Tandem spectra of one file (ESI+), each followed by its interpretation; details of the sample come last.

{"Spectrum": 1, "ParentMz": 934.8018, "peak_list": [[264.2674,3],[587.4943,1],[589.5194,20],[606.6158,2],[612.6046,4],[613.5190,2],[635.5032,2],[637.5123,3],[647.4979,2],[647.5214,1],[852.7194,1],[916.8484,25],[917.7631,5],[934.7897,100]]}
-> Tentative composition C55H109NNaO8+. This ion alone may not settle the call. Eluted at 612 s.

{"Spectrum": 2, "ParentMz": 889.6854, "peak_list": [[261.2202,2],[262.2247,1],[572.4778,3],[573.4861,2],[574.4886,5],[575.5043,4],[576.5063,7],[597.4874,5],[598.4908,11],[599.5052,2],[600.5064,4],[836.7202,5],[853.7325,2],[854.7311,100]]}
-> Tentative composition C55H94NaO7+. This ion alone may not settle the call. Much of the strong signal is not assigned to this ion. Eluted at 540 s.

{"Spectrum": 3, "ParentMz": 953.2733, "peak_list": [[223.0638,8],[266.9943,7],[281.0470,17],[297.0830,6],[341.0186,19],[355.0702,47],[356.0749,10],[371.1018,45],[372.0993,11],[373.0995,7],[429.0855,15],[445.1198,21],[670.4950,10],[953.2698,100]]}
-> Reads as siloxane background ion. Eluted at 606 s.

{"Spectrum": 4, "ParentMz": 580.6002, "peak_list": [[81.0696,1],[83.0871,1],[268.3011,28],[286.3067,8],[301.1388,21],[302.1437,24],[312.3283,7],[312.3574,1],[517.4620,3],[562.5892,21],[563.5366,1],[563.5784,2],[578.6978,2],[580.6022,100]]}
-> Ion C38H78NO2+, likely [M+H]+ of C38H77NO2; structure open. Eluted at 509 s.

{"Spectrum": 5, "ParentMz": 813.6763, "peak_list": [[184.0724,21,"C5H15NO4P+"],[185.0759,1],[813.6795,100,"precursor"]]}
-> Ion C47H94N2O6P+, likely [M+H]+ of C47H93N2O6P; structure open. Eluted at 661 s.

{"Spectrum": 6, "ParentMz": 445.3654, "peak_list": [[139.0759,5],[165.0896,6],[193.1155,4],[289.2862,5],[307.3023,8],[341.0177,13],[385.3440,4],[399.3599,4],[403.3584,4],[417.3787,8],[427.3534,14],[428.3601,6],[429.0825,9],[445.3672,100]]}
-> Mass differences fit H2O to 427.3534, CH2O2 to 399.3599, C2H4O2 to 385.3440. Eluted at 607 s.

{"Spectrum": 7, "ParentMz": 691.4172, "peak_list": [[301.1389,27,"C16H22NaO4+"],[412.9816,1],[413.2652,100],[673.6718,1],[687.5503,1],[691.4177,27,"precursor"]]}
-> Tentative composition C40H60NaO8+. Eluted at 553 s.

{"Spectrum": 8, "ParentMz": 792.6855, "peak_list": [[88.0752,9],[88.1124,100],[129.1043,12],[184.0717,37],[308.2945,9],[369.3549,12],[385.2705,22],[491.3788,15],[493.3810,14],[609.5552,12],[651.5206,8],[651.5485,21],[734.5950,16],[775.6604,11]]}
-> Mass differences fit NH3 to 775.6604. Small ions: 88.1124 C5H14N+, 88.0752 C4H10NO+. Eluted at 525 s.

{"Spectrum": 9, "ParentMz": 906.7760, "peak_list": [[184.0717,2],[277.2158,3,"C18H29O2+"],[467.3780,1],[491.3722,8,"C30H51O5+"],[493.3825,1],[507.4029,1],[533.4151,1],[577.5188,24,"C37H69O4+"],[589.4803,18,"C37H65O5+"],[615.4964,30],[747.6122,19,"C46H83O7+ loss of C9H21NO"],[853.7294,5,"C55H97O6+ loss of 2 H2O + NH3"],[871.7374,29,"C55H99O7+ loss of H2O + NH3"],[906.7692,100,"precursor"]]}
-> Ion formula C55H104NO8+; adduct and structure open. Likely class: Glycerolipids. Eluted at 528 s.

{"Spectrum": 10, "ParentMz": 311.2209, "peak_list": [[55.0557,2],[57.0682,1],[100.0458,2],[109.1047,3],[117.0702,3],[159.1143,4],[165.1253,3],[275.2049,1],[292.2778,1],[293.2119,100,"C18H29O3+ loss of H2O"],[293.2680,1],[294.1666,4],[294.2065,11]]}
-> Tentatively the lipid FA 18:3;O2 (C18H30O4, [M+H]+). Eluted at 529 s.

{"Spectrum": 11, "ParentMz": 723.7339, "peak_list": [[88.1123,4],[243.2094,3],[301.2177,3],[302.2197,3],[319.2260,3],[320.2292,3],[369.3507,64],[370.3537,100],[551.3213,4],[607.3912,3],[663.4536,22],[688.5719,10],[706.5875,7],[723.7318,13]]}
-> Formula candidates: C46H95N2O3+, score 0.63. The first would be C46H94N2O3 as [M+H]+. If C46H95N2O3+: assigned ions: 369.3507 C27H45+, 88.1123 C5H14N+. Eluted at 525 s.

{"Spectrum": 12, "ParentMz": 293.2108, "peak_list": [[55.0545,6,"C4H7+"],[67.0545,14,"C5H7+"],[77.0371,22],[79.0510,25],[81.0785,10],[107.0800,12],[135.0770,7],[135.1115,20],[137.0984,30],[145.1002,37,"C11H13+ loss of C7H16O3"],[177.1266,33,"C12H17O+ loss of C6H12O2"],[191.1444,16],[219.1750,100,"C15H23O+ loss of C3H6O2"],[275.2016,98,"C18H27O2+ loss of H2O"]]}
-> Tentative composition C18H29O3+. Eluted at 554 s.

{"Spectrum": 13, "ParentMz": 718.6439, "peak_list": [[135.1169,1],[147.1161,2],[161.1327,2],[175.1487,2],[184.0741,2],[189.1632,1],[243.2103,2],[257.2268,2],[259.2418,1],[287.2747,1],[369.3518,100,"C27H45+"],[397.3832,22,"C29H49+"],[701.6261,2],[718.6477,50,"precursor"]]}
-> Probably CE 22:4, C49H80O2, as [M+NH4]+. Eluted at 648 s.

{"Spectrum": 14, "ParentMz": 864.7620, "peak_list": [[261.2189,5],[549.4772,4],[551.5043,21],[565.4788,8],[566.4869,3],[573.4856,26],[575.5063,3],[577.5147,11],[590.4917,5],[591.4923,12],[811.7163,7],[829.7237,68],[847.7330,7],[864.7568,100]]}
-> Mass differences fit NH3 to 847.7330, H2O + NH3 to 829.7237. Eluted at 558 s.

{"Spectrum": 15, "ParentMz": 800.6775, "peak_list": [[161.1339,1],[184.0735,3],[501.3930,7,"C32H53O4+"],[520.4960,1],[527.4090,10,"C34H55O4+"],[549.4952,1],[577.5173,29,"C37H69O4+"],[599.5201,1],[600.4984,2,"C38H66NO4+"],[782.6174,1],[795.6351,1],[800.6790,100,"precursor"]]}
-> Tentative composition C50H90NO6+. Eluted at 578 s.

{"Spectrum": 16, "ParentMz": 970.8865, "peak_list": [[575.4916,1],[599.4991,6,"C39H67O4+"],[601.5188,6,"C39H69O4+"],[603.5342,2,"C39H71O4+"],[671.5982,10,"C44H79O4+"],[673.6146,15,"C44H81O4+"],[675.6272,3,"C44H83O4+"],[697.6223,1],[845.5309,1],[885.7958,1],[912.8142,5,"C59H108O6+•"],[953.8655,6],[967.7542,1],[970.8774,100,"precursor"]]}
-> Tentative composition C62H116NO6+. Eluted at 665 s.

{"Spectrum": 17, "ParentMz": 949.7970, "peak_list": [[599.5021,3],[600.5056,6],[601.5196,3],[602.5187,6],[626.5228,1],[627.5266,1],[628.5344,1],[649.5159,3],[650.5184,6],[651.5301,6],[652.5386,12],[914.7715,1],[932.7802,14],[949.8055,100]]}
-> Tentative composition C61H106NO6+. Eluted at 609 s.

{"Spectrum": 18, "ParentMz": 928.7570, "peak_list": [[491.3703,4,"C30H51O5+"],[531.4033,7,"C33H55O5+"],[599.5016,12,"C39H67O4+"],[601.5243,4],[611.4658,5,"C39H63O5+"],[613.4776,11,"C39H65O5+"],[631.4880,2,"C39H67O6+"],[771.6088,2,"C48H83O7+ loss of C9H19NO"],[793.6311,3],[811.6458,3,"C51H87O7+ loss of C6H15NO"],[875.7088,8,"C57H95O6+ loss of 2 H2O + NH3"],[893.7153,24],[911.7213,2],[928.7546,100,"precursor"]]}
-> Tentative composition C57H102NO8+. Eluted at 506 s.

{"Spectrum": 19, "ParentMz": 934.8094, "peak_list": [[277.2173,2,"C18H29O2+"],[491.3710,2,"C30H51O5+"],[495.4023,2,"C30H55O5+"],[533.4237,2],[535.4366,2,"C33H59O5+"],[605.5492,14,"C39H73O4+"],[615.4986,13],[617.5137,11,"C39H69O5+"],[643.5309,2],[775.6467,5,"C48H87O7+ loss of C9H21NO"],[881.7567,4,"C57H101O6+ loss of 2 H2O + NH3"],[899.7672,19,"C57H103O7+ loss of H2O + NH3"],[917.7234,8],[934.8021,100,"precursor"]]}
-> Tentative composition C57H108NO8+. Eluted at 551 s.

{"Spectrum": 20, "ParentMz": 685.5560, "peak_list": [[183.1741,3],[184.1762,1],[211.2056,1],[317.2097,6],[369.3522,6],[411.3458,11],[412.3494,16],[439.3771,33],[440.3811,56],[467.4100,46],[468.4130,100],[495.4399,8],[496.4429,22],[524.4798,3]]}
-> Tentative composition C45H74NaO3+. This ion alone may not settle the call. Much of the strong signal is not assigned to this ion. Eluted at 545 s.

{"Spectrum": 21, "ParentMz": 974.8324, "peak_list": [[102.1283,1],[116.1430,1,"C7H18N+"],[267.2682,3,"C18H35O+"],[601.5164,14,"C37H70NaO4+"],[603.5380,1],[627.5359,1,"C39H72NaO4+"],[653.5505,1],[673.5361,1,"C40H74NaO6+"],[675.5524,19,"C40H76NaO6+"],[677.5709,13],[957.8076,2,"C58H110NaO8+ loss of NH3"],[957.8414,1],[971.7277,1],[974.8386,100,"precursor"]]}
-> Tentative composition C58H113NNaO8+. This ion alone may not settle the call. Eluted at 631 s.

{"Spectrum": 22, "ParentMz": 835.6691, "peak_list": [[652.5995,11],[776.5928,20,"C44H84NNaO6P+ loss of C3H9N"],[833.0067,1],[835.6647,100,"precursor"]]}
-> Probably SM 42:2;O2, C47H93N2O6P, as [M+Na]+. Eluted at 475 s.

{"Spectrum": 23, "ParentMz": 838.8204, "peak_list": [[537.5221,22,"C35H69O3+"],[551.5092,9],[565.5530,100,"C37H73O3+"],[579.5246,6],[593.6012,8],[621.6334,5],[655.6260,8,"C41H83O5+ loss of C12H25N"],[761.4949,4],[761.5149,7],[773.5400,7],[779.6052,7],[821.7794,8],[821.8057,7],[838.8149,55,"precursor"]]}
-> Tentative composition C53H108NO5+. Eluted at 671 s.

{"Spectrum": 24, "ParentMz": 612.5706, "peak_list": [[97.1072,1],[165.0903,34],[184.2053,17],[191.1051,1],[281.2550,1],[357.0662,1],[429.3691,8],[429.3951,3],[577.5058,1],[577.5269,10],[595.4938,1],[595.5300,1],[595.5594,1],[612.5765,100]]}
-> Formula candidates: C41H74NO2+, score 0.75. If C41H74NO2+: peaks explained: 429.3691 C29H49O2+, 184.2053 C12H26N+, 165.0903 C10H13O2+. Eluted at 590 s.

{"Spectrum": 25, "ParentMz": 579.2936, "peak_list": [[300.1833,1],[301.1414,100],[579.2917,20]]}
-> Tentative composition C32H44NaO8+. Eluted at 578 s.

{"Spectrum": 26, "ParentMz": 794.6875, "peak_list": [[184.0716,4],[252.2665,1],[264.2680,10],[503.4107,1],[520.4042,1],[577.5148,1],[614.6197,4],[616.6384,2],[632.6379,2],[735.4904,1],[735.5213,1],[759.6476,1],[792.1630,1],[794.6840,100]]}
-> Mass differences fit H2O + NH3 to 759.6476, C6H10O5 to 632.6379. Eluted at 505 s.

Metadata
Material: pooled human plasma standard
Run type: standard
Method: QTOF positive mode
Dataset: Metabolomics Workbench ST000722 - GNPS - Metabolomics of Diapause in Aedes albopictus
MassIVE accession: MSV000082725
